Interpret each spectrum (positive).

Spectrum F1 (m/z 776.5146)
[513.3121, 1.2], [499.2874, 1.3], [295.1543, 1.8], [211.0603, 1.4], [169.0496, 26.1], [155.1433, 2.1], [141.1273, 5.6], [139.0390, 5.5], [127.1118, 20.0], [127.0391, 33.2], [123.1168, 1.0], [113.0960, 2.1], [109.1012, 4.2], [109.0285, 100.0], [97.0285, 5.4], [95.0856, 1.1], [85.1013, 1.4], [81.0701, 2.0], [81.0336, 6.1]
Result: Fragments with one fitting formula: 169.0496 C8H9O4+, 141.1273 C9H17O+, 139.0390 C7H7O3+, 127.1118 C8H15O+, 127.0391 C6H7O3+, 109.0285 C6H5O2+, 97.0285 C5H5O2+, 81.0336 C5H5O+. No formula scored well. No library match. Elutes at 12.2 min.

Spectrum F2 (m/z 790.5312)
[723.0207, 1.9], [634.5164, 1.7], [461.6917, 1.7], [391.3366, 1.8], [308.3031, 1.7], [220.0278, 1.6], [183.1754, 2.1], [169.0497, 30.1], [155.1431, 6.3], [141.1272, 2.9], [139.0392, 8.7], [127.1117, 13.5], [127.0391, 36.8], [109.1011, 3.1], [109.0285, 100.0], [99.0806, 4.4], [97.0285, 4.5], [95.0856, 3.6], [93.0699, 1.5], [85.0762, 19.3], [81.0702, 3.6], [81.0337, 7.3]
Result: Fragments with one fitting formula: 169.0497 C8H9O4+, 155.1431 C10H19O+, 139.0392 C7H7O3+, 127.1117 C8H15O+, 127.0391 C6H7O3+, 109.0285 C6H5O2+, 85.0762 C4H9N2+, 81.0337 C5H5O+. No formula scored well. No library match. Elutes at 12.5 min.

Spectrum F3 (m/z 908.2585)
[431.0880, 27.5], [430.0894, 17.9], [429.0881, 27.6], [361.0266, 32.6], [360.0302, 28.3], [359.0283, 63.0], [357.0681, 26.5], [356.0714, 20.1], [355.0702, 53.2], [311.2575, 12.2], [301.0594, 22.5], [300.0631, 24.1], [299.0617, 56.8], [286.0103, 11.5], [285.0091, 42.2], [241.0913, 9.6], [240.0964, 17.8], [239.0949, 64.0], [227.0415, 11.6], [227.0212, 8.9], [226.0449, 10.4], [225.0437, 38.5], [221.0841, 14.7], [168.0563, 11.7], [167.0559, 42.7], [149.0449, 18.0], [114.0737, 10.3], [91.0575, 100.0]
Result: Reads as siloxane background ion. (p = 0.95). Elutes at 12.7 min.

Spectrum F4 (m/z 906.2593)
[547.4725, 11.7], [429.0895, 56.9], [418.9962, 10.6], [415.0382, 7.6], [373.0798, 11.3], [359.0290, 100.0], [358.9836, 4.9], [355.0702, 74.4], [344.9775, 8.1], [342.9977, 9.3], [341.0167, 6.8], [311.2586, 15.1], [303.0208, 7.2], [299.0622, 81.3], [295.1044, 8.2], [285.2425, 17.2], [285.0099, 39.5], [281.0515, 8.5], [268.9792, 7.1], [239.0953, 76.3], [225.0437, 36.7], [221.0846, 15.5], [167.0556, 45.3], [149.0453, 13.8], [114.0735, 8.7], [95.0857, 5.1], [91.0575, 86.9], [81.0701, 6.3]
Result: Reads as siloxane background ion. (p = 0.95). Elutes at 12.8 min.

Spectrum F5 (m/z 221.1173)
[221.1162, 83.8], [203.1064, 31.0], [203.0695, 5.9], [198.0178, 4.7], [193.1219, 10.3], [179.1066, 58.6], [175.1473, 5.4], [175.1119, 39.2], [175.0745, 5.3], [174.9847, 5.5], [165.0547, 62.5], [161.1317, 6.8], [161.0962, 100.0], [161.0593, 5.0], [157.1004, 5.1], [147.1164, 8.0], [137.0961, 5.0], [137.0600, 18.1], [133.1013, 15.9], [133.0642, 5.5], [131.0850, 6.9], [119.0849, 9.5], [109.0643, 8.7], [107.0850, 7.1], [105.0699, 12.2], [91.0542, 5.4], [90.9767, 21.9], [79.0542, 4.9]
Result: Ion C13H17O3+, likely [M+H]+ of C13H16O3; structure open. (p = 0.79). Elutes at 13.3 min.
Chance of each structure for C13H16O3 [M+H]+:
- CC(=O)C=CC12OC1(C)C=CC(=O)C2(C)C, p=0.21
- 7-tert-butyl-1-oxaspiro[4.5]deca-6,9-diene-2,8-dione, CC(C)(C)C1=CC2(C=CC1=O)CCC(=O)O2, p=0.05
- none of these, p=0.74
Peak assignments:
- 79.0542 = C6H7+
- 91.0542 = C7H7+
- 105.0699 = C8H9+
- 107.0850 = C8H11+
- 109.0643 = C7H9O+
- 119.0849 = C9H11+
- 131.0850 = C10H11+
- 133.0642 = C9H9O+
- 133.1013 = C10H13+
- 137.0600 = C8H9O2+
- 137.0961 = C9H13O+
- 147.1164 = C11H15+
- 157.1004 = C12H13+
- 161.0593 = C10H9O2+
- 161.0962 = C11H13O+
- 165.0547 = C9H9O3+
- 175.0745 = C11H11O2+
- 175.1119 = C12H15O+
- 179.1066 = C11H15O2+
- 193.1219 = C12H17O2+
- 203.1064 = C13H15O2+
- 221.1162 = C13H17O3+ (precursor)

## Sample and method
Source given for the study: environmental samples
MS platform: Q Exactive
Material: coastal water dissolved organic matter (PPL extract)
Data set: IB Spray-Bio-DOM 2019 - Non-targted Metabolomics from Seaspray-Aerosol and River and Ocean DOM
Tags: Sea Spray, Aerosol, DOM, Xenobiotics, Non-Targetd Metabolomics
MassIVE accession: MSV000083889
